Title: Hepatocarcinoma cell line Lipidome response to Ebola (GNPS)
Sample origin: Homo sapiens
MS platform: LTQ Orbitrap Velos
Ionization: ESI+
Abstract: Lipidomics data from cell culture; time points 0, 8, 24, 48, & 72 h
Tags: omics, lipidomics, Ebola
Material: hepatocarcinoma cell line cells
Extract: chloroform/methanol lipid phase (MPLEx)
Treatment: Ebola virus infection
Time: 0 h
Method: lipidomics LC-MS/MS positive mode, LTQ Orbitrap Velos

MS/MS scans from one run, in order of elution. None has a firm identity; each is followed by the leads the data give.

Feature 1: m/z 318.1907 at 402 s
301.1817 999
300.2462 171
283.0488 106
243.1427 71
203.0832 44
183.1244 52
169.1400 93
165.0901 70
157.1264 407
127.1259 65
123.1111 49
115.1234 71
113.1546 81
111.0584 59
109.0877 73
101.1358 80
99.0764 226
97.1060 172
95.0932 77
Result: Composition C15H28NO6+; not identified further. A better scan would help confirm this. Some main peaks are unassigned, so the spectrum may be mixed.

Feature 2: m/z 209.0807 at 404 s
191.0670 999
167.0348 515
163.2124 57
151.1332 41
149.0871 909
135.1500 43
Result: Precursor loses C3H6 to 167.0348. Likely formula C11H12O4 ([M+H]+, ion C11H13O4+).

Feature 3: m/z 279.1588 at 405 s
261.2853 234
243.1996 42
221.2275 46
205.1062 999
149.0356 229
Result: Composition C16H23O4+; not identified further. A better scan would help confirm this. Some main peaks are unassigned, so the spectrum may be mixed.

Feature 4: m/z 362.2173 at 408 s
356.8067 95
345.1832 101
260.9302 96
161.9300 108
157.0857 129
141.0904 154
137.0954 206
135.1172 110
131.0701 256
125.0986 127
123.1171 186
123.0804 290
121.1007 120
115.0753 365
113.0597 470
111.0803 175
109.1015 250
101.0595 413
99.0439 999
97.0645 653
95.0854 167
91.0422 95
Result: Fragments: 113.0597 C6H9O2+, 101.0595 C5H9O2+, 99.0439 C5H7O2+, 97.0645 C6H9O+. Likely formula C17H28O7 ([M+NH4]+, ion C17H32NO7+).

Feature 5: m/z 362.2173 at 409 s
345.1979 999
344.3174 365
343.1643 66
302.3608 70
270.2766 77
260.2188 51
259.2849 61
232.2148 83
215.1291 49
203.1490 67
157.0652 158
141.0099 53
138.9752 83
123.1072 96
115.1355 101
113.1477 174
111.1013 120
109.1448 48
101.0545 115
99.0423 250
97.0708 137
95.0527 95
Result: Composition C17H32NO7+; not identified further. A better scan would help confirm this. Some main peaks are unassigned, so the spectrum may be mixed.

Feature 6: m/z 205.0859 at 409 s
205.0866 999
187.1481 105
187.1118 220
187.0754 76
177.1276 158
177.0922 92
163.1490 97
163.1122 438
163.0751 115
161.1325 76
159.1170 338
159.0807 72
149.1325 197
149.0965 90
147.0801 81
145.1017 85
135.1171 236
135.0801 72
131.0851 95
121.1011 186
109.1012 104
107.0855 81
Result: Precursor loses H2O to 187.0754, CO to 177.0922, C2H2O to 163.0751, C2H2O3 to 131.0851. Tentative composition C12H13O3+. A better scan would help confirm this.

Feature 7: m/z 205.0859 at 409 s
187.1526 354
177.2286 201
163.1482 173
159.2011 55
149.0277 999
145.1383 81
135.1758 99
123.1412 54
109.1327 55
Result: Tentative composition C12H13O3+. A better scan would help confirm this. Some main peaks are unassigned, so the spectrum may be mixed.

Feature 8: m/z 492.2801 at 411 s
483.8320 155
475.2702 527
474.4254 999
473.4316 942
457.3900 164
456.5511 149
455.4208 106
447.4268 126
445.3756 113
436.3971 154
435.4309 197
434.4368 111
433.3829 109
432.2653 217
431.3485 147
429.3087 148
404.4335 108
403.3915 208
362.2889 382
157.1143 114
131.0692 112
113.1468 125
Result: Composition C23H42NO10+; not identified further. A better scan would help confirm this. Some main peaks are unassigned, so the spectrum may be mixed.

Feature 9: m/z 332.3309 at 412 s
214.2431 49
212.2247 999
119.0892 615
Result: Composition C23H42N+; not identified further. A better scan would help confirm this. Some main peaks are unassigned, so the spectrum may be mixed.

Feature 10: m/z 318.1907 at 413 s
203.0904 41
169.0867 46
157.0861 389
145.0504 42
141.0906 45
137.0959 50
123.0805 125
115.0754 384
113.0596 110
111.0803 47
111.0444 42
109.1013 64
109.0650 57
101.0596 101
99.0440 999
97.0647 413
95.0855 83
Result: Assigned ions: 157.0861 C8H13O3+, 115.0754 C6H11O2+, 99.0440 C5H7O2+, 97.0647 C6H9O+. Likely formula C15H24O6 ([M+NH4]+, ion C15H28NO6+).
Chance of each structure for C15H24O6 [M+NH4]+: CC=COC1C(C2COC(C)(C)O2)OC2OC(C)(C)OC21 0.11 | other 0.89

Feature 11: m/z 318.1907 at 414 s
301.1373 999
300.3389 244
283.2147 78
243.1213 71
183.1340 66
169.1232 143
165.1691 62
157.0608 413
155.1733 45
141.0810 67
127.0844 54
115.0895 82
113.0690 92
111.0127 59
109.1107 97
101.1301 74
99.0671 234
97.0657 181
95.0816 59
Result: Composition C15H28NO6+; not identified further. A better scan would help confirm this. Some main peaks are unassigned, so the spectrum may be mixed.

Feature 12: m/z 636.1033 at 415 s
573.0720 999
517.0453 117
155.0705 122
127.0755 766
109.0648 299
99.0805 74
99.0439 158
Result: Ranked ion formulas (unconfirmed): C23H26NO20+ 0.75. Assuming C23H26NO20+: peaks explained: 573.0720 C22H21O18+, 127.0755 C7H11O2+, 109.0648 C7H9O+.

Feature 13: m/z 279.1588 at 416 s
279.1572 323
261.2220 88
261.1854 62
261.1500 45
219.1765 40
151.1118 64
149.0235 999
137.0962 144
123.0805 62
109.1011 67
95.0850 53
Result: Peaks explained: 149.0235 C8H5O3+, 137.0962 C9H13O+. Likely formula C16H22O4 ([M+H]+, ion C16H23O4+). Class: Benzene and substituted derivatives.
Chance of each structure for C16H22O4 [M+H]+: Dibutyl phthalate, CCCCOC(=O)c1ccccc1C(=O)OCCCC 0.30 | Diisobutyl phthalate, CC(C)COC(=O)c1ccccc1C(=O)OCC(C)C 0.08 | MEHP, CCCCC(CC)COC(=O)c1ccccc1C(=O)O 0.08 | Octyl hydrogen phthalate, CCCCCCCCOC(=O)c1ccccc1C(=O)O 0.05 | other 0.49

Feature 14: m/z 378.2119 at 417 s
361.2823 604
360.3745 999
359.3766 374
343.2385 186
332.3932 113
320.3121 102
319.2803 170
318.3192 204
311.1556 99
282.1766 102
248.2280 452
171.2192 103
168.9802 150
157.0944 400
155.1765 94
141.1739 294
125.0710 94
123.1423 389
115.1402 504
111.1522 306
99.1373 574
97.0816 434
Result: Tentative composition C17H32NO8+. A better scan would help confirm this. Some main peaks are unassigned, so the spectrum may be mixed.

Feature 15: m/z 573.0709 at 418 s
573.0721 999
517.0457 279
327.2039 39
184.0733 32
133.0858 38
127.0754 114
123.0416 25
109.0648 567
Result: Fragments with one fitting formula: 133.0858 C6H13O3+, 127.0754 C7H11O2+, 109.0648 C7H9O+.

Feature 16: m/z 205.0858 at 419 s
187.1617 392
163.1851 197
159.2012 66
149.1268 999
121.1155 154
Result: Tentative composition C12H13O3+. A better scan would help confirm this. Some main peaks are unassigned, so the spectrum may be mixed.

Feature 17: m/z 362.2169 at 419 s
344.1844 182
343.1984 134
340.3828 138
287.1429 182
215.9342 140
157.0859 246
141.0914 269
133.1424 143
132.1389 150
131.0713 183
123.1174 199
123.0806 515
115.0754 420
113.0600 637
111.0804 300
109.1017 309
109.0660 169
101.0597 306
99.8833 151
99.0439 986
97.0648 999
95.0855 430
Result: Peaks explained: 123.0806 C8H11O+, 115.0754 C6H11O2+, 113.0600 C6H9O2+, 99.0439 C5H7O2+, 97.0648 C6H9O+, 95.0855 C7H11+. Likely formula C17H28O7 ([M+NH4]+, ion C17H32NO7+).

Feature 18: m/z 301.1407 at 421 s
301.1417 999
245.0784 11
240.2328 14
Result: Precursor loses C4H8 to 245.0784. Composition C16H22NaO4+; not identified further. A better scan would help confirm this.

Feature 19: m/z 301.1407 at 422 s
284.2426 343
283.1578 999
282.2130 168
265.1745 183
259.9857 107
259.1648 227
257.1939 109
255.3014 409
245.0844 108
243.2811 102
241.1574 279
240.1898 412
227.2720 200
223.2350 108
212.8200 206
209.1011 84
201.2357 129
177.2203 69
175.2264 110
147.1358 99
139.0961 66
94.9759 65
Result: Composition C16H22NaO4+; not identified further. A better scan would help confirm this. Some main peaks are unassigned, so the spectrum may be mixed.

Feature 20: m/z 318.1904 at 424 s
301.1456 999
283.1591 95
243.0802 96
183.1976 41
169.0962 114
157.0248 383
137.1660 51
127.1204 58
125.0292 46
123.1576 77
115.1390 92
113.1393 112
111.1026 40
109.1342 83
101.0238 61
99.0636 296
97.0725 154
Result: Composition C15H28NO6+; not identified further. A better scan would help confirm this. Some main peaks are unassigned, so the spectrum may be mixed.

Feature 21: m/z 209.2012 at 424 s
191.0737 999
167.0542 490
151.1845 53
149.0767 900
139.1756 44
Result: Reads as siloxane background ion. A better scan would help confirm this.

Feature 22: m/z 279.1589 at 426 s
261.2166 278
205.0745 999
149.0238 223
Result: Composition C16H23O4+; not identified further. A better scan would help confirm this. Some main peaks are unassigned, so the spectrum may be mixed.
